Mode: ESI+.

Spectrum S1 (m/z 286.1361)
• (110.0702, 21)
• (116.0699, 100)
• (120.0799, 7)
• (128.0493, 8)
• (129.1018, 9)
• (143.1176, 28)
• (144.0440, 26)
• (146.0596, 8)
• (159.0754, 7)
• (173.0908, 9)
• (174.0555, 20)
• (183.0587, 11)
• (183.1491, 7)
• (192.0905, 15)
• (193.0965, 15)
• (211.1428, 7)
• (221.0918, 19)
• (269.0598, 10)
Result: Low-mass fragments fit 116.0699 C5H10NO2+. No formula scored well. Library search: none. Observed at 149 s.

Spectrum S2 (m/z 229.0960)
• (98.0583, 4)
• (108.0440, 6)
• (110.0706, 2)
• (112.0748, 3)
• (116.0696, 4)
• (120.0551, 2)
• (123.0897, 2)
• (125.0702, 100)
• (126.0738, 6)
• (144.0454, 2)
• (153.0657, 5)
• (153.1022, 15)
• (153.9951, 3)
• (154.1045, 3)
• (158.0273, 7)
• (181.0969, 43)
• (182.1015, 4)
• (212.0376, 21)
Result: Best ion formula, uncertain: C13H13N2O2+. The call may need more than this one scan. (p = 0.66). Observed at 164 s.

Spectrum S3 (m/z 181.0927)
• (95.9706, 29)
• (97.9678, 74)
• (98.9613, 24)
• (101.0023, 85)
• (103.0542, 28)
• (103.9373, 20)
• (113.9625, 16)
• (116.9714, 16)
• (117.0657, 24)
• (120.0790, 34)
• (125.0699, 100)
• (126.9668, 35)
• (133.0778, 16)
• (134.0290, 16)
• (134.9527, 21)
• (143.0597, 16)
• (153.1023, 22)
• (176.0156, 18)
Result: No formula scored well. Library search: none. Observed at 168 s.

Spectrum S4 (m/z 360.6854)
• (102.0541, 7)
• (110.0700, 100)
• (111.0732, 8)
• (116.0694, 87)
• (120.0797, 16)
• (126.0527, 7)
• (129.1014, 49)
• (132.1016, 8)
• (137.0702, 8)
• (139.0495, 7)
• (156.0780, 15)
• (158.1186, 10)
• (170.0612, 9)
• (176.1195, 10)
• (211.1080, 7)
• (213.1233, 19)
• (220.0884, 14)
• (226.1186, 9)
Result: Low-mass fragments fit 116.0694 C5H10NO2+, 102.0541 C4H8NO2+. No formula scored well. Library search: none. Observed at 198 s.

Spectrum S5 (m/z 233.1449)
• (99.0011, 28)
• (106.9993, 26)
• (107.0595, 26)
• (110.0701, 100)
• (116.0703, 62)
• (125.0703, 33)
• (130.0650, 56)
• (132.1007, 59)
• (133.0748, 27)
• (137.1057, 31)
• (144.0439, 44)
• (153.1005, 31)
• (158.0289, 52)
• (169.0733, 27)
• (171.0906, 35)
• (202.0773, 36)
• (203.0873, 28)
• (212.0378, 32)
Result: No formula scored well. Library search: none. Observed at 156 s.

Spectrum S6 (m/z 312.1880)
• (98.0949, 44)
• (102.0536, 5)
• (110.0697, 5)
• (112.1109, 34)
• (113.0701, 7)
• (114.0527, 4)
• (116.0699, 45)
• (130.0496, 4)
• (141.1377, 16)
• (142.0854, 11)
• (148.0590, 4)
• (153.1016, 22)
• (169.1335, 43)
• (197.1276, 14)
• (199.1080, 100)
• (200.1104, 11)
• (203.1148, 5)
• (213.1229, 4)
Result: Low-mass fragments fit 141.1377 C8H17N2+, 116.0699 C5H10NO2+, 112.1109 C7H14N+, 102.0536 C4H8NO2+, 98.0949 C6H12N+. No formula scored well. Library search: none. Observed at 149 s.

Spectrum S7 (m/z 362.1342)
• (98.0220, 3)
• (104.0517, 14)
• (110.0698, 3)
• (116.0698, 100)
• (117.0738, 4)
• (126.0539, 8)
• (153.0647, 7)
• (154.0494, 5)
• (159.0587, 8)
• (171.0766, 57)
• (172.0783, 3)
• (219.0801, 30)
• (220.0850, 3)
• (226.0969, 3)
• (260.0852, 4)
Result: Assigned ions: 171.0766 C7H11N2O3+, 159.0587 C6H11N2OS+, 153.0647 C7H9N2O2+, 126.0539 C6H8NO2+, 116.0698 C5H10NO2+, 104.0517 C4H10NS+. [M+H]+ of C14H23N3O6S; a weak lead is Asp-Met-Pro, CSCCC(NC(=O)C(N)CC(=O)O)C(=O)N1CCCC1C(=O)O or something close to it. Class: Carboxylic acids and derivatives. (p = 0.52). Observed at 153 s.
Candidates for C14H23N3O6S [M+H]+, with the chance of each: Asp-Met-Pro, CSCCC(NC(=O)C(N)CC(=O)O)C(=O)N1CCCC1C(=O)O (0.41) | Met-Asp-Pro, CSCCC(N)C(=O)NC(CC(=O)O)C(=O)N1CCCC1C(=O)O (0.04) | none of these (0.55)

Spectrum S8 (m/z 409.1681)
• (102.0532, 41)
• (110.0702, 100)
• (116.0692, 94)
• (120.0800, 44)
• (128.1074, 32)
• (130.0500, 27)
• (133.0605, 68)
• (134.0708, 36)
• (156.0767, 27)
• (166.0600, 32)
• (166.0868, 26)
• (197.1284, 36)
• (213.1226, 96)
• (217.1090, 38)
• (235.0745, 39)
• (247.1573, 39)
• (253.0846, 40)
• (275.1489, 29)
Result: [M+H]+ of C18H24N4O7; a weak lead is Asp-Gln-Phe, NC(=O)CCC(NC(=O)C(N)CC(=O)O)C(=O)NC(Cc1ccccc1)C(=O)O or something close to it. A better scan would help confirm this. (p = 0.65). Observed at 141 s.
Candidates for C18H24N4O7 [M+H]+, with the chance of each: Asp-Gln-Phe, NC(=O)CCC(NC(=O)C(N)CC(=O)O)C(=O)NC(Cc1ccccc1)C(=O)O (0.65) | none of these (0.35)

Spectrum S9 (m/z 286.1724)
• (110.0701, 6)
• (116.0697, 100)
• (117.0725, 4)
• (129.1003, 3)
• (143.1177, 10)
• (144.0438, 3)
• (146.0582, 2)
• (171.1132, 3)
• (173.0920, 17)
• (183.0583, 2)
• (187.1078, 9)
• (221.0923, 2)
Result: Low-mass fragments fit 116.0697 C5H10NO2+. No formula scored well. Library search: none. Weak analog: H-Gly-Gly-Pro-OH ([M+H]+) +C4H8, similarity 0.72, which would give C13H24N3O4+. Observed at 139 s.

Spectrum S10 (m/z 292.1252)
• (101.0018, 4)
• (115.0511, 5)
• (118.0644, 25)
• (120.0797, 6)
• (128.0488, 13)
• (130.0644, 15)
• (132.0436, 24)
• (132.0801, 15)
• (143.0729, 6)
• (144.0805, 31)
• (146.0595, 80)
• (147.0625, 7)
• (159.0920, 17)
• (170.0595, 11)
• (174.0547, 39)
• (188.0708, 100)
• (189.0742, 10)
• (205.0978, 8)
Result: Tentative formulas, best first: C14H18N3O4+ 0.38. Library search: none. Observed at 163 s.

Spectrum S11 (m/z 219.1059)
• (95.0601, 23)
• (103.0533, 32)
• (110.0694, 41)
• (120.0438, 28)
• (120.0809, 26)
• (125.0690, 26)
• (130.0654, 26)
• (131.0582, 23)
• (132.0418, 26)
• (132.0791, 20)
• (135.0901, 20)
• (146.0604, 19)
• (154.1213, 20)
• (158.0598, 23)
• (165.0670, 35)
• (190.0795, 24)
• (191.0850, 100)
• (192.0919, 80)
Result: No formula scored well. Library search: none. Observed at 140 s.

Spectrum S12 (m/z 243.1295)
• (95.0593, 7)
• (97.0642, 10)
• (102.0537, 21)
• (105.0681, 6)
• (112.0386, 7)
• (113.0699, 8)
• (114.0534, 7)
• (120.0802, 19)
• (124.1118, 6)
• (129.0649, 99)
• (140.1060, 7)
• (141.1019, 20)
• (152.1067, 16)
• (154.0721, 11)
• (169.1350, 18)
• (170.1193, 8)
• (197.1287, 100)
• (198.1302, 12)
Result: Ion C11H19N2O4+, likely [M+H]+ of C11H18N2O4; structure open. A better scan would help confirm this. (p = 0.87). Observed at 203 s.

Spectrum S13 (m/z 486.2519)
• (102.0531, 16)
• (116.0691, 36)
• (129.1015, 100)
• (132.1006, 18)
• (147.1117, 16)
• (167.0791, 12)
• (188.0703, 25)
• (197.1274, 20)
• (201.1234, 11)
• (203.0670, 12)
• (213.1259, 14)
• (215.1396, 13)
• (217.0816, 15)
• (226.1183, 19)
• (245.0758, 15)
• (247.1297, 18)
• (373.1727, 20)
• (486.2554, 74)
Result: Ion C21H36N5O8+, likely [M+H-H2O]+ of C21H37N5O9; structure open. A better scan would help confirm this. (p = 0.73). Observed at 150 s.

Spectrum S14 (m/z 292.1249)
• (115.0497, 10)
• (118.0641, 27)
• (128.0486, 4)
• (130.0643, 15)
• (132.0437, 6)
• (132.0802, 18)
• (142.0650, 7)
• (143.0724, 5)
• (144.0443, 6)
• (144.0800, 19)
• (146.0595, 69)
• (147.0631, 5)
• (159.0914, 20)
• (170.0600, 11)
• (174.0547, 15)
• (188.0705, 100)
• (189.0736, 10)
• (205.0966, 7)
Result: [M+H]+ of C14H17N3O4; a weak lead is NC(CO)C(=O)NC(Cc1c[nH]c2ccccc12)C(=O)O or something close to it. Class: Carboxylic acids and derivatives. (p = 0.66). Observed at 188 s.
Candidates for C14H17N3O4 [M+H]+, with the chance of each: NC(CO)C(=O)NC(Cc1c[nH]c2ccccc12)C(=O)O (0.66) | none of these (0.34)

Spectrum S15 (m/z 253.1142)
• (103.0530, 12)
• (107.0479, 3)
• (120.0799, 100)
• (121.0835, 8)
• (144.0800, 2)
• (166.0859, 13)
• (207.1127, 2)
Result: [M+H]+ of C12H16N2O4; a weak lead is Ser-phe, NC(CO)C(=O)NC(Cc1ccccc1)C(=O)O or something close to it. Class: Carboxylic acids and derivatives. (p = 0.68). Observed at 133 s.
Candidates for C12H16N2O4 [M+H]+, with the chance of each: Ser-phe, NC(CO)C(=O)NC(Cc1ccccc1)C(=O)O (0.68) | none of these (0.32)

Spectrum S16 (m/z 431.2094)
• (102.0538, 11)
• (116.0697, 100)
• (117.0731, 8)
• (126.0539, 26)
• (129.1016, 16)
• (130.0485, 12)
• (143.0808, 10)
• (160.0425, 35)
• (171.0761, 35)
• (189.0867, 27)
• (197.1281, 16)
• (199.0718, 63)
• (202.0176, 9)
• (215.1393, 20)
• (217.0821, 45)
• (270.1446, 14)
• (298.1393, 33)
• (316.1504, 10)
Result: Ion C18H31N4O8+, likely [M+H]+ of C18H30N4O8; structure open. (p = 0.85). Observed at 131 s.

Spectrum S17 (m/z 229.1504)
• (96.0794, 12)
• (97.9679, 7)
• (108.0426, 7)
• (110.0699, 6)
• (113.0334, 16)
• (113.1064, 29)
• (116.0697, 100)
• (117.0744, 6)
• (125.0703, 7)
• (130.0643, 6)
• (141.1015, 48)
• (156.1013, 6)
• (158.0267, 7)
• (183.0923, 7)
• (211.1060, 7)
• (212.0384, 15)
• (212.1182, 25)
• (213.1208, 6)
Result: Ion C11H21N2O3+, likely [M+H]+ of C11H20N2O3; structure open. A better scan would help confirm this. (p = 0.76). Observed at 139 s.

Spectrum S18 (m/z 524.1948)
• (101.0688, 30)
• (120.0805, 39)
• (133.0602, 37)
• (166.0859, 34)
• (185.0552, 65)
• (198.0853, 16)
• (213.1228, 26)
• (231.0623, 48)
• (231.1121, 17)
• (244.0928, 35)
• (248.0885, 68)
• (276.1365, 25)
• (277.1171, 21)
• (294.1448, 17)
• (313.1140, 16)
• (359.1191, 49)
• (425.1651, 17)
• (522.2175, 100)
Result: Ion C22H30N5O10+, likely [M+H]+ of C22H29N5O10; structure open. Class: Polypeptides. (p = 0.97). Observed at 151 s.
Candidates for C22H29N5O10 [M+H]+, with the chance of each: NC(=O)CCC(NC(=O)C(CC(=O)O)NC(=O)C(N)CC(=O)O)C(=O)NC(Cc1ccccc1)C(=O)O (in silico) (0.16) | none of these (0.84)

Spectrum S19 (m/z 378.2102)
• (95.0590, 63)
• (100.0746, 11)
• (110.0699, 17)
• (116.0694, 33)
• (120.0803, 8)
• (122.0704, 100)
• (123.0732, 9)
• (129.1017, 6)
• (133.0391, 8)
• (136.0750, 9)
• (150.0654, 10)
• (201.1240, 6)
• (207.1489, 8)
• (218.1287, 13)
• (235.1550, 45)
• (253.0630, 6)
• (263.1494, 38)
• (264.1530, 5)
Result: Low-mass fragments fit 116.0694 C5H10NO2+. No formula scored well. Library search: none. Observed at 140 s.

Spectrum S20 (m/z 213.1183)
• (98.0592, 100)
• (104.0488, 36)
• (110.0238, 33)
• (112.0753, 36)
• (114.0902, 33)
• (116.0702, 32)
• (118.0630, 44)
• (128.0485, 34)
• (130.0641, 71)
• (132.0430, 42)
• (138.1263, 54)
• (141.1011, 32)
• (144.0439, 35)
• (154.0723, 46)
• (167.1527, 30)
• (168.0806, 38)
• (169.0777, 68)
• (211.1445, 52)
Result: Low-mass fragments fit 116.0702 C5H10NO2+. No formula scored well. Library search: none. Observed at 197 s.

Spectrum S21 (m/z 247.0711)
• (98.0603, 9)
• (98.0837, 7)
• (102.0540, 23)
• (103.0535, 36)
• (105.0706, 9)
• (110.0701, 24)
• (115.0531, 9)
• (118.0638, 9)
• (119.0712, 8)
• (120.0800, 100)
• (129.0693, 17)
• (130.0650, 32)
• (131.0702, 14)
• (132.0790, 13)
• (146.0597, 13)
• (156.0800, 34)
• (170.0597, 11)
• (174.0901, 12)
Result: Low-mass fragments fit 102.0540 C4H8NO2+. Tentative formulas, best first: C12H11N2O4+ 0.45. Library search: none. Observed at 154 s.

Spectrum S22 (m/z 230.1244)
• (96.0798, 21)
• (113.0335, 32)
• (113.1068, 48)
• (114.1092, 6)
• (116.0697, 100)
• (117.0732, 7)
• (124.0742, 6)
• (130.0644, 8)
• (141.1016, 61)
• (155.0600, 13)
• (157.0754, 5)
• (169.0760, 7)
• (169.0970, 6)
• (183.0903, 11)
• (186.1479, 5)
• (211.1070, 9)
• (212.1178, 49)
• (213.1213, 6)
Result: Low-mass fragments fit 113.1068 C6H13N2+. No formula scored well. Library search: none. Observed at 137 s.

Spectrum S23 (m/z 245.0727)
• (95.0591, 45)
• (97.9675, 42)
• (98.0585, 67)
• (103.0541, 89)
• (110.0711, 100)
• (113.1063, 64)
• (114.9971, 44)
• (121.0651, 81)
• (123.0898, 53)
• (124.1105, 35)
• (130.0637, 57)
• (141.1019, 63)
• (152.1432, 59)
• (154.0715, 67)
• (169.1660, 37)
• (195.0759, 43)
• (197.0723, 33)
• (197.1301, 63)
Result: Tentative formulas, best first: C13H13N2OS+ 0.68. The first would be C13H12N2OS as [M+H]+. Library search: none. Observed at 135 s.

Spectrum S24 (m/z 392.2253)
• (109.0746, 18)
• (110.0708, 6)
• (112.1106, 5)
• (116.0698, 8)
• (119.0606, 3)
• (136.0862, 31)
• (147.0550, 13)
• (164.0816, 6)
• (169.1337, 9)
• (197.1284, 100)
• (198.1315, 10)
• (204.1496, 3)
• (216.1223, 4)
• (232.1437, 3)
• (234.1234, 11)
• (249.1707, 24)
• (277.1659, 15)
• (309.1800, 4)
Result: Low-mass fragments fit 116.0698 C5H10NO2+, 112.1106 C7H14N+. No formula scored well. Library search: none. Observed at 148 s.

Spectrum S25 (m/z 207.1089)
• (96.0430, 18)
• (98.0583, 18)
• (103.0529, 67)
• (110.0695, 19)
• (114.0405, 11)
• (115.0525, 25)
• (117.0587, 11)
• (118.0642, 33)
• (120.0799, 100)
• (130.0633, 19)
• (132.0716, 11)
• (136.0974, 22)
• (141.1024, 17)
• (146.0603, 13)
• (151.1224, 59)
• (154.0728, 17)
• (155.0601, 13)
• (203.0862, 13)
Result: No formula scored well. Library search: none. Observed at 136 s.

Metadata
Source: Photorhabdus or Xenorhabdus
Mass spectrometer: impact
Preparation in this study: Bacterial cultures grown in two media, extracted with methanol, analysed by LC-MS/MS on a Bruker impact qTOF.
Extract: methanol
Method: Bruker impact qTOF LC-MS/MS
Material: bacterial culture extract
Dataset: PhotoXeno Thai screen
Accession: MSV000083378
